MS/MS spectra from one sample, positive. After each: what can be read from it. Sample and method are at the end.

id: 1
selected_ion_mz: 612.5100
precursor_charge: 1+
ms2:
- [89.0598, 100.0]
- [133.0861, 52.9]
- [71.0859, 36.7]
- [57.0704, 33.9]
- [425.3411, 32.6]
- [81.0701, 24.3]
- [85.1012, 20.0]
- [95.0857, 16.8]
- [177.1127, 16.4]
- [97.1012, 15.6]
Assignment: Ion C32H70NO9+, likely [M+NH4]+ of C32H66O9; structure open. RT 5.5 min.
Annotated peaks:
- 57.0704: C4H9+
- 71.0859: C5H11+
- 81.0701: C6H9+
- 85.1012: C6H13+
- 95.0857: C7H11+
- 97.1012: C7H13+
Candidates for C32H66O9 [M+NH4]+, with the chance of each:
- CCCCCCCCCCCCCCCCOCCOCCOCCOCCOCCOCCOCCOCCO, p=0.47
- not listed, p=0.53

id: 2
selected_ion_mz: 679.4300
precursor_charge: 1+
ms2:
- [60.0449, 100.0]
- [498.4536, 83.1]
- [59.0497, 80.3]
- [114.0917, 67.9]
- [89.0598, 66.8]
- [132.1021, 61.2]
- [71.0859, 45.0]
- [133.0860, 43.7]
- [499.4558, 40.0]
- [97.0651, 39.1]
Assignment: Low-mass fragments fit 89.0598 C4H9O2+, 71.0859 C5H11+, 60.0449 C2H6NO+, 59.0497 C3H7O+. Possible markers: 89.0598 (polyethylene glycol unit). RT 5.5 min.

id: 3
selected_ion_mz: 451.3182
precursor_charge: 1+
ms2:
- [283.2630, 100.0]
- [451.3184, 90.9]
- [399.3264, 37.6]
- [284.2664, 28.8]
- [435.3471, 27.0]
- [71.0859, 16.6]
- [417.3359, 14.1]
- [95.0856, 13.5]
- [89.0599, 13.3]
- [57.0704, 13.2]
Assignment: Low-mass fragments fit 95.0856 C7H11+, 89.0599 C4H9O2+, 71.0859 C5H11+, 57.0704 C4H9+. Candidate ion formulas, none certain: C30H43O3+ 0.48. RT 5.3 min.

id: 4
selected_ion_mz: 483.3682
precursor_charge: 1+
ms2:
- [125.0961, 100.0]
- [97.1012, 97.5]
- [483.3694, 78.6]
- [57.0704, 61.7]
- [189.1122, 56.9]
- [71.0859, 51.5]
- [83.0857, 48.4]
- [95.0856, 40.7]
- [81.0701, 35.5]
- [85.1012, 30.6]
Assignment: Best ion formula, uncertain: C28H51O6+. May be an in-source fragment. RT 5.3 min.
Annotated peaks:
- 57.0704: C4H9+
- 71.0859: C5H11+
- 81.0701: C6H9+
- 83.0857: C6H11+
- 85.1012: C6H13+
- 95.0856: C7H11+
- 97.1012: C7H13+
- 125.0961: C8H13O+
- 189.1122: C9H17O4+
- 483.3694: precursor

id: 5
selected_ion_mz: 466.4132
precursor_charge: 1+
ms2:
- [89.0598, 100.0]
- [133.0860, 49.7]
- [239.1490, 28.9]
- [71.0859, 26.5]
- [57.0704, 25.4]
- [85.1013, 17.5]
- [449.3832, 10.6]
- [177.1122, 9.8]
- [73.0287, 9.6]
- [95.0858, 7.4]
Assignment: Tentatively CCCCCCCCCCCCCCCOCCOCCOCCOCCOCCO or a related isomer (C25H52O6, [M+NH4]+). Class: Organooxygen compounds. RT 5.4 min.
Annotated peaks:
- 57.0704: C4H9+
- 71.0859: C5H11+
- 73.0287: C3H5O2+
- 85.1013: C6H13+
- 95.0858: C7H11+
- 239.1490: C10H23O6+
- 449.3832: C25H53O6+ loss of NH3
Candidates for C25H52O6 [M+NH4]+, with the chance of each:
- CCCCCCCCCCCCCCCOCCOCCOCCOCCOCCO, p=0.55
- not listed, p=0.45

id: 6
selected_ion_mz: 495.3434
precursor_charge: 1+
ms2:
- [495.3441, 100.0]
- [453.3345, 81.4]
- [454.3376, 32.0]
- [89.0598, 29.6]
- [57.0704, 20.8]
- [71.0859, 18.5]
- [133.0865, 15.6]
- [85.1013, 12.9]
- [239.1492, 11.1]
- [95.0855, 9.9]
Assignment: Ion C30H48NaO4+, likely [M+Na]+ of C30H48O4; structure open. RT 5.5 min.
Annotated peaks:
- 57.0704: C4H9+
- 71.0859: C5H11+
- 85.1013: C6H13+
- 95.0855: C7H11+
- 453.3345: C28H46NaO3+ loss of C2H2O
- 495.3441: precursor
Candidates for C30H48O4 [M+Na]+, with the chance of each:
- CC(=O)Oc1cccc(CC=C(C)CCCC(C)CCCC(C)CCCC(C)C)c1OC(C)=O, p=0.08
- CC(=O)Oc1ccc(CC=C(C)CCCC(C)CCCC(C)CCCC(C)C)cc1OC(C)=O, p=0.06
- CC(=O)Oc1ccc(OC(C)=O)c(CC=C(C)CCCC(C)CCCC(C)CCCC(C)C)c1, p=0.05
- not listed, p=0.81

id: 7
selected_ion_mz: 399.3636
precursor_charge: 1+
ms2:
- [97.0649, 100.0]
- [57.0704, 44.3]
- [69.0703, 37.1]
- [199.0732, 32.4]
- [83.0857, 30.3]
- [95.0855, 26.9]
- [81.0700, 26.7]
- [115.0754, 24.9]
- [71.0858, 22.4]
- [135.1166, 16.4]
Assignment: Ion C28H47O+, likely [M+H]+ of C28H46O; structure open. RT 5.4 min.
Annotated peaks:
- 57.0704: C4H9+
- 69.0703: C5H9+
- 71.0858: C5H11+
- 81.0700: C6H9+
- 83.0857: C6H11+
- 95.0855: C7H11+
- 97.0649: C6H9O+
- 135.1166: C10H15+
Candidates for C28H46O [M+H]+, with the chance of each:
- ergosta-5,7-dien-3betabeta-ol, CC(C)C(C)CCC(C)C1CCC2C3=CC=C4CC(O)CCC4(C)C3CCC21C, p=0.11
- 22-Dihydroergocalciferol, C=C1CCC(O)CC1=CC=C1CCCC2(C)C1CCC2C(C)CCC(C)C(C)C, p=0.05
- not listed, p=0.84

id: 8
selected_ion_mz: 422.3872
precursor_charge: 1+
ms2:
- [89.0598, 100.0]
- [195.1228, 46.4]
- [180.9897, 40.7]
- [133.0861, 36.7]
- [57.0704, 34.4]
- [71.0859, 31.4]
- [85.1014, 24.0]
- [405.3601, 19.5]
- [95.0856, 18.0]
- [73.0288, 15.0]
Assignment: Ion C23H52NO5+, likely [M+NH4]+ of C23H48O5; structure open. A better scan would help confirm this. RT 5.4 min.
Annotated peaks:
- 57.0704: C4H9+
- 71.0859: C5H11+
- 73.0288: C3H5O2+
- 85.1014: C6H13+
- 95.0856: C7H11+
- 195.1228: C8H19O5+
- 405.3601: C23H49O5+ loss of NH3
Candidates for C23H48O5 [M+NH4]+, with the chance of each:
- 2-[2-[2-(2-pentadecoxyethoxy)ethoxy]ethoxy]ethanol, CCCCCCCCCCCCCCCOCCOCCOCCOCCO, p=0.38
- not listed, p=0.62

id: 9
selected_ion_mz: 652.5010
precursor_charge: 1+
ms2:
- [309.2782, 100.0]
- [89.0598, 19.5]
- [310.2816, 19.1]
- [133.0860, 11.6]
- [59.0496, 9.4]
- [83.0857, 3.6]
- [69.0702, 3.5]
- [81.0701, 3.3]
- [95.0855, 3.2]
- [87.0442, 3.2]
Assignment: Tentatively CCCCCCCCC=CCCCCCCCC(=O)OCCOCCOCCOCCOCCOCCOCCOCCO or a related isomer (C34H66O10, [M+NH4]+). Class: Fatty Acyls. RT 5.3 min.
Annotated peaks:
- 59.0496: C3H7O+
- 309.2782: C20H37O2+
Candidates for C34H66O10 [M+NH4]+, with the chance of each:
- CCCCCCCCC=CCCCCCCCC(=O)OCCOCCOCCOCCOCCOCCOCCOCCO, p=0.59
- not listed, p=0.41

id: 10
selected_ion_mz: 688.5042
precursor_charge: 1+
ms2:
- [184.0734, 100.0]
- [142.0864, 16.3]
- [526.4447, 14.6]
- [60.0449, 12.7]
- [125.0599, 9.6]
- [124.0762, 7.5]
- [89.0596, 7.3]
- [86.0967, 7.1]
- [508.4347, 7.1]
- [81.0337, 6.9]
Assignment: Low-mass fragments fit 89.0596 C4H9O2+, 86.0967 C5H12N+, 60.0449 C2H6NO+. Candidate ion formulas, none certain: C41H71NO5P+ 0.12. RT 5.4 min.

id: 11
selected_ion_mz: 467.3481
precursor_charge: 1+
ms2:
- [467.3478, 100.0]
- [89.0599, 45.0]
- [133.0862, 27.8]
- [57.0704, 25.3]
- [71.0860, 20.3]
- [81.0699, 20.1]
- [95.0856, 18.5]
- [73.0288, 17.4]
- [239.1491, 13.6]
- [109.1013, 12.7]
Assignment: Ion C29H48NaO3+, likely [M+Na]+ of C29H48O3; structure open. Class: Steroids and steroid derivatives. This ion alone may not settle the call. RT 5.4 min.
Annotated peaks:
- 57.0704: C4H9+
- 71.0860: C5H11+
- 73.0288: C3H5O2+
- 81.0699: C6H9+
- 95.0856: C7H11+
- 109.1013: C8H13+
- 467.3478: precursor

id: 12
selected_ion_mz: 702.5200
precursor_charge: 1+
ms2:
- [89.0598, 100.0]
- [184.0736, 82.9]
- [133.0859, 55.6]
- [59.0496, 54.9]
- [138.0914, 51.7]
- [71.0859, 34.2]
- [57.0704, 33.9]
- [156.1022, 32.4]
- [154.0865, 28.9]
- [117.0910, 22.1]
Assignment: Low-mass fragments fit 89.0598 C4H9O2+, 71.0859 C5H11+, 59.0496 C3H7O+, 57.0704 C4H9+. Possible markers: 89.0598 (polyethylene glycol unit). RT 5.4 min.

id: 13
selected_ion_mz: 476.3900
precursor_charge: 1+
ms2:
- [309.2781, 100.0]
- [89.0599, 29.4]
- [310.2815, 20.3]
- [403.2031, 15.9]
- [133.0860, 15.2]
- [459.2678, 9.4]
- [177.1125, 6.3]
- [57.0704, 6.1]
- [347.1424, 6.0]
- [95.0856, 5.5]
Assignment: Low-mass fragments fit 95.0856 C7H11+, 89.0599 C4H9O2+, 57.0704 C4H9+. Possible markers: 89.0599 (polyethylene glycol unit). RT 5.4 min.

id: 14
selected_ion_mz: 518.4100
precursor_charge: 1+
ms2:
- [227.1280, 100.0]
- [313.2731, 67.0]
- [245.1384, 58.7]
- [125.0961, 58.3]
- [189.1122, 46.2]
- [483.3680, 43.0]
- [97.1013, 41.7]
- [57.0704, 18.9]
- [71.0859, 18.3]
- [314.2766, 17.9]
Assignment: Best ion formula, uncertain: C28H56NO7+. RT 5.3 min.
Annotated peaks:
- 57.0704: C4H9+
- 71.0859: C5H11+
- 97.1013: C7H13+
- 125.0961: C8H13O+
- 189.1122: C9H17O4+
- 227.1280: C12H19O4+
- 245.1384: C12H21O5+
- 313.2731: C19H37O3+
- 483.3680: C28H51O6+ loss of H2O + NH3

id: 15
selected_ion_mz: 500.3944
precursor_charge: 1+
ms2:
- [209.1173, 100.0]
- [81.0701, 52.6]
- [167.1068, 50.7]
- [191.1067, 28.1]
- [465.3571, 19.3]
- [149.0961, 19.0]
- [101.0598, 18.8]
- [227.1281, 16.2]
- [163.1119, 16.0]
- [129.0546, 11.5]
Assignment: Ion C28H54NO6+, likely [M+NH4]+ of C28H50O6; structure open. A better scan would help confirm this. RT 5.5 min.
Annotated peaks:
- 81.0701: C6H9+
- 101.0598: C5H9O2+
- 129.0546: C6H9O3+
- 149.0961: C10H13O+
- 163.1119: C11H15O+
- 167.1068: C10H15O2+
- 191.1067: C12H15O2+
- 209.1173: C12H17O3+
- 227.1281: C12H19O4+
- 465.3571: C28H49O5+ loss of H2O + NH3

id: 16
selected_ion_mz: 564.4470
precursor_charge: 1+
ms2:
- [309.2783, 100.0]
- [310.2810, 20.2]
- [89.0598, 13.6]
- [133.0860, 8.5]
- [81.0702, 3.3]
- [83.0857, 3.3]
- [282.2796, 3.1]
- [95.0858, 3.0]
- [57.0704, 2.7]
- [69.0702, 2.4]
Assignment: Tentatively CCCCCCCCC=CCCCCCCCC(=O)OCCOCCOCCOCCOCCOCCO or a related isomer (C30H58O8, [M+NH4]+). Class: Fatty Acyls. RT 5.3 min.
Annotated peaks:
- 309.2783: C20H37O2+
Candidates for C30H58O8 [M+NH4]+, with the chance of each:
- CCCCCCCCC=CCCCCCCCC(=O)OCCOCCOCCOCCOCCOCCO, p=0.68
- not listed, p=0.32

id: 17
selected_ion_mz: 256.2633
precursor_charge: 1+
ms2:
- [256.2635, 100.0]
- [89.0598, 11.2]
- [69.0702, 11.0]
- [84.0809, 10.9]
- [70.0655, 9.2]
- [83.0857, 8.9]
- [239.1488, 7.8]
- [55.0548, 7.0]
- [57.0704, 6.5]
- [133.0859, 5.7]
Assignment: Ion C16H34NO+, likely [M+H]+ of C16H33NO; structure open. RT 5.4 min.
Annotated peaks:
- 55.0548: C4H7+
- 57.0704: C4H9+
- 69.0702: C5H9+
- 70.0655: C4H8N+
- 83.0857: C6H11+
- 84.0809: C5H10N+
- 256.2635: precursor

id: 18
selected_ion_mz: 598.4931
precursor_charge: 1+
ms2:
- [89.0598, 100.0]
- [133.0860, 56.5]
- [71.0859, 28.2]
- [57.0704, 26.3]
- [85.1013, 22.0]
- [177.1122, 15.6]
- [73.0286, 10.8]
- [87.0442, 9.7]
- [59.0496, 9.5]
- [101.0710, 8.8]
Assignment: Tentatively CCCCCCCCCCCCCCCOCCOCCOCCOCCOCCOCCOCCOCCO or a related isomer (C31H64O9, [M+NH4]+). Class: Organooxygen compounds. RT 5.3 min.
Annotated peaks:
- 57.0704: C4H9+
- 59.0496: C3H7O+
- 71.0859: C5H11+
- 73.0286: C3H5O2+
- 85.1013: C6H13+
- 87.0442: C4H7O2+
Candidates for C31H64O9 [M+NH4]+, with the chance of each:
- CCCCCCCCCCCCCCCOCCOCCOCCOCCOCCOCCOCCOCCO, p=0.62
- not listed, p=0.38

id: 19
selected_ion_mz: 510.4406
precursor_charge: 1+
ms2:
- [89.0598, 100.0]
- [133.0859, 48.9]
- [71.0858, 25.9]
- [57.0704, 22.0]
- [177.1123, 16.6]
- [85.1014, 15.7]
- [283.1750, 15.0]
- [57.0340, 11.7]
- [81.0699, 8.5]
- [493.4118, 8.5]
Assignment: Tentatively CCCCCCCCCCCCCCCOCCOCCOCCOCCOCCOCCO or a related isomer (C27H56O7, [M+NH4]+). Class: Organooxygen compounds. RT 5.3 min.
Annotated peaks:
- 57.0340: C3H5O+
- 57.0704: C4H9+
- 71.0858: C5H11+
- 81.0699: C6H9+
- 85.1014: C6H13+
- 283.1750: C12H27O7+
- 493.4118: C27H57O7+ loss of NH3
Candidates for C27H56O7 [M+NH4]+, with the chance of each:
- CCCCCCCCCCCCCCCOCCOCCOCCOCCOCCOCCO, p=0.61
- not listed, p=0.39

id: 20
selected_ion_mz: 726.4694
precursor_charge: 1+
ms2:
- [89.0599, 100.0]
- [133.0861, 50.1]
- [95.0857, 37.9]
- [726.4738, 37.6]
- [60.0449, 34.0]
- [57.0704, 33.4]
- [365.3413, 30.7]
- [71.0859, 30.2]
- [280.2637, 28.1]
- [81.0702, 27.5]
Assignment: Low-mass fragments fit 95.0857 C7H11+, 89.0599 C4H9O2+, 81.0702 C6H9+, 71.0859 C5H11+, 60.0449 C2H6NO+, 57.0704 C4H9+. Possible markers: 89.0599 (polyethylene glycol unit). Candidate ion formulas, none certain: C39H69NO9P+ 0.23. RT 5.5 min.

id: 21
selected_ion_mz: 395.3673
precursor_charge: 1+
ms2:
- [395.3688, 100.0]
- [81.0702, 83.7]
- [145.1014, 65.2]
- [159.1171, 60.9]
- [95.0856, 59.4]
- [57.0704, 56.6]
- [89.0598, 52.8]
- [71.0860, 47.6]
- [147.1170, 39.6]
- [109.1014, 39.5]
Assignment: Ion C29H47+, likely [M+H-2H2O]+ of C29H50O2; structure open. Class: Steroids and steroid derivatives. RT 5.4 min.
Annotated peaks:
- 57.0704: C4H9+
- 71.0860: C5H11+
- 81.0702: C6H9+
- 95.0856: C7H11+
- 109.1014: C8H13+
- 145.1014: C11H13+
- 147.1170: C11H15+
- 159.1171: C12H15+
- 395.3688: precursor

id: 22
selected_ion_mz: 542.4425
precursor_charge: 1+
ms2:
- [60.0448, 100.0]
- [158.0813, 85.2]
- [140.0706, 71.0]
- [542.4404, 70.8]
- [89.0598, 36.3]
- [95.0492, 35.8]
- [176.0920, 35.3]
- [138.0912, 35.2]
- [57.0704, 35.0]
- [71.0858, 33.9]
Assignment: Low-mass fragments fit 89.0598 C4H9O2+, 71.0858 C5H11+, 60.0448 C2H6NO+, 57.0704 C4H9+. Possible markers: 89.0598 (polyethylene glycol unit). RT 5.5 min.

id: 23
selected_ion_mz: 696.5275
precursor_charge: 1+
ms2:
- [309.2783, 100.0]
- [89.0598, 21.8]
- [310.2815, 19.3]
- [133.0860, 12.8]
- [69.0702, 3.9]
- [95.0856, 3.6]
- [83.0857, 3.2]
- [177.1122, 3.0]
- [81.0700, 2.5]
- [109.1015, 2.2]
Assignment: Tentatively CCCCCCCCC=CCCCCCCCC(=O)OCCOCCOCCOCCOCCOCCOCCOCCOCCO or a related isomer (C36H70O11, [M+NH4]+). Class: Fatty Acyls. RT 5.3 min.
Annotated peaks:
- 89.0598: C4H9O2+
- 133.0860: C6H13O3+
- 309.2783: C20H37O2+
Candidates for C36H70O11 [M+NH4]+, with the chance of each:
- CCCCCCCCC=CCCCCCCCC(=O)OCCOCCOCCOCCOCCOCCOCCOCCOCCO, p=0.65
- not listed, p=0.35

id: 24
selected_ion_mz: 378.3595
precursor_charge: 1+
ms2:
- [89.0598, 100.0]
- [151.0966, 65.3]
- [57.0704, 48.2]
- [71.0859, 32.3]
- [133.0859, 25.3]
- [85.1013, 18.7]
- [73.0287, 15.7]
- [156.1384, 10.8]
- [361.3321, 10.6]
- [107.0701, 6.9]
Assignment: Tentatively 2-[2-(2-pentadecoxyethoxy)ethoxy]ethanol, CCCCCCCCCCCCCCCOCCOCCOCCO or a related isomer (C21H44O4, [M+NH4]+). Class: Organooxygen compounds. RT 5.4 min.
Annotated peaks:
- 57.0704: C4H9+
- 71.0859: C5H11+
- 73.0287: C3H5O2+
- 85.1013: C6H13+
- 107.0701: C4H11O3+
- 151.0966: C6H15O4+
- 156.1384: C9H18NO+
- 361.3321: C21H45O4+ loss of NH3
Candidates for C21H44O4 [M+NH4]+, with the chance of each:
- 2-[2-(2-pentadecoxyethoxy)ethoxy]ethanol, CCCCCCCCCCCCCCCOCCOCCOCCO, p=0.69
- not listed, p=0.31

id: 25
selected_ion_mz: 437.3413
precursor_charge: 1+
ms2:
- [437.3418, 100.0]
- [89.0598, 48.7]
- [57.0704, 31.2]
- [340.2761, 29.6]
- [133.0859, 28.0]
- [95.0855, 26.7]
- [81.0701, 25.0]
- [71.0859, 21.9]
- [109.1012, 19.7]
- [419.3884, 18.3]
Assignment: Best ion formula, uncertain: C30H45O2+. This ion alone may not settle the call. RT 5.5 min.
Annotated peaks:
- 57.0704: C4H9+
- 71.0859: C5H11+
- 81.0701: C6H9+
- 95.0855: C7H11+
- 109.1012: C8H13+
- 340.2761: C24H36O+•
- 437.3418: precursor

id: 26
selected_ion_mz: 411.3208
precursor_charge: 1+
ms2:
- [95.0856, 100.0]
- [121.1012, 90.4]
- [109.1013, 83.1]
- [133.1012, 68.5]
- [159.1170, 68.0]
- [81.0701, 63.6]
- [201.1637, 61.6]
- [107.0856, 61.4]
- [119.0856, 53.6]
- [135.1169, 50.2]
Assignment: Low-mass fragments fit 159.1170 C12H15+, 135.1169 C10H15+, 133.1012 C10H13+, 121.1012 C9H13+, 119.0856 C9H11+, 109.1013 C8H13+, 107.0856 C8H11+, 95.0856 C7H11+, 81.0701 C6H9+. Candidate ion formulas, none certain: C23H43N2O4+ 0.47. RT 5.3 min.

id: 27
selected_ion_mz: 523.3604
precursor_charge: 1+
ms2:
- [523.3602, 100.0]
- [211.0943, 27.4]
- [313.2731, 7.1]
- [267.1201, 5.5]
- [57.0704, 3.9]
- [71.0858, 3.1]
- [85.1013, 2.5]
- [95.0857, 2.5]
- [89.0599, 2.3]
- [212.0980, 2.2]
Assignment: Best ion formula, uncertain: C28H52NaO7+. RT 5.3 min.
Annotated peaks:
- 57.0704: C4H9+
- 71.0858: C5H11+
- 85.1013: C6H13+
- 95.0857: C7H11+
- 211.0943: C9H16NaO4+
- 267.1201: C12H20NaO5+
- 313.2731: C19H37O3+
- 523.3602: precursor

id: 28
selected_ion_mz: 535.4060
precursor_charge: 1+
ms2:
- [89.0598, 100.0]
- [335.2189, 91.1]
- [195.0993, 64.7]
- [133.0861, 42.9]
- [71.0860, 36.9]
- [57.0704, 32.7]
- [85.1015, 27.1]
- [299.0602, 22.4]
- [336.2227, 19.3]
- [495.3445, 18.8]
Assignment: Low-mass fragments fit 89.0598 C4H9O2+, 85.1015 C6H13+, 71.0860 C5H11+, 57.0704 C4H9+. Possible markers: 89.0598 (polyethylene glycol unit). RT 5.3 min.

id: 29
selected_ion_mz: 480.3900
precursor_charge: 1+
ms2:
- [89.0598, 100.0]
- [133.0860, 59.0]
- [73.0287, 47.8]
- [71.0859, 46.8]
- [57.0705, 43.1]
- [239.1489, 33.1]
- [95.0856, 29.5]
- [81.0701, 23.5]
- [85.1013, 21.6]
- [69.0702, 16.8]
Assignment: Ion C25H54NO7+, likely [M+NH4]+ of C25H50O7; structure open. Class: Carboxylic acids and derivatives. RT 5.4 min.
Annotated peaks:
- 57.0705: C4H9+
- 69.0702: C5H9+
- 71.0859: C5H11+
- 73.0287: C3H5O2+
- 81.0701: C6H9+
- 85.1013: C6H13+
- 95.0856: C7H11+
- 239.1489: C10H23O6+
Candidates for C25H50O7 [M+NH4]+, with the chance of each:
- CCCCCCCCCCCCCCOCCOCCOCCOCCOCCOC=O (in silico), p=0.11
- CCCCCCCCCCCCCOCCOCCOCCOCCOCCOC(C)=O, p=0.05
- not listed, p=0.84

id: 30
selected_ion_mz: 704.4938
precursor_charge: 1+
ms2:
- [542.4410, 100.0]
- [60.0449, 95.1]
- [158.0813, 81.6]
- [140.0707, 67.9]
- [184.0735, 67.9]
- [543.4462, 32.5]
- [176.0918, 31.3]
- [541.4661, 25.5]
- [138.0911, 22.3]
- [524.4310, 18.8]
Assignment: Precursor loses C6H10O5 to 542.4410, C6H12O6 to 524.4310. Low-mass fragments fit 60.0449 C2H6NO+. Candidate ion formulas, none certain: C37H70NO11+ 0.22. RT 5.5 min.

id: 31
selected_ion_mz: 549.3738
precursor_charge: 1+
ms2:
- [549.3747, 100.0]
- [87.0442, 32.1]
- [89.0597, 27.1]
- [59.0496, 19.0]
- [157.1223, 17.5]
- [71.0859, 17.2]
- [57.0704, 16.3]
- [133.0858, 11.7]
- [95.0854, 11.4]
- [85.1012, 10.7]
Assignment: Best ion formula, uncertain: C30H54NaO7+. RT 5.4 min.
Annotated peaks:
- 57.0704: C4H9+
- 59.0496: C3H7O+
- 71.0859: C5H11+
- 85.1012: C6H13+
- 87.0442: C4H7O2+
- 95.0854: C7H11+
- 157.1223: C9H17O2+
- 549.3747: precursor

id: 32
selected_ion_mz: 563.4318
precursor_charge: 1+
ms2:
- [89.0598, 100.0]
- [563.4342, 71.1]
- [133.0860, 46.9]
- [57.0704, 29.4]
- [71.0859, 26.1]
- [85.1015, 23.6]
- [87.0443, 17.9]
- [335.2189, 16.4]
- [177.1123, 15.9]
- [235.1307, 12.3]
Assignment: Low-mass fragments fit 89.0598 C4H9O2+, 87.0443 C4H7O2+, 85.1015 C6H13+, 71.0859 C5H11+, 57.0704 C4H9+. Possible markers: 89.0598 (polyethylene glycol unit). RT 5.4 min.

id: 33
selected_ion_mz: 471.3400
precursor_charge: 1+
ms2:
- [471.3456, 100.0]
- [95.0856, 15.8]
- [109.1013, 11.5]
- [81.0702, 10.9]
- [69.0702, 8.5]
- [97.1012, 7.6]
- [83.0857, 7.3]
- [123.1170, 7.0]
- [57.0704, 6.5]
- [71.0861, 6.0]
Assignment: Low-mass fragments fit 123.1170 C9H15+, 109.1013 C8H13+, 97.1012 C7H13+, 95.0856 C7H11+, 83.0857 C6H11+, 81.0702 C6H9+, 71.0861 C5H11+, 69.0702 C5H9+, 57.0704 C4H9+. RT 5.3 min.

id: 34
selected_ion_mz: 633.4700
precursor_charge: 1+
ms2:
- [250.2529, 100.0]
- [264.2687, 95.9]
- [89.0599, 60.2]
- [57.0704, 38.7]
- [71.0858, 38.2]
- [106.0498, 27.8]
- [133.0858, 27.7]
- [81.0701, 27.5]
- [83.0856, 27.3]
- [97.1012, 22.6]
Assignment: Ion C36H66NaO7+, likely [M+Na]+ of C36H66O7; structure open. RT 5.5 min.
Annotated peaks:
- 57.0704: C4H9+
- 71.0858: C5H11+
- 81.0701: C6H9+
- 83.0856: C6H11+
- 97.1012: C7H13+

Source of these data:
Species: Homo sapiens
Mass spectrometer: Q Exactive
Sample: extract: ethanol-water (9:1); method: C18 reverse phase, positive ESI, Q Exactive; material: feces; time: day 3
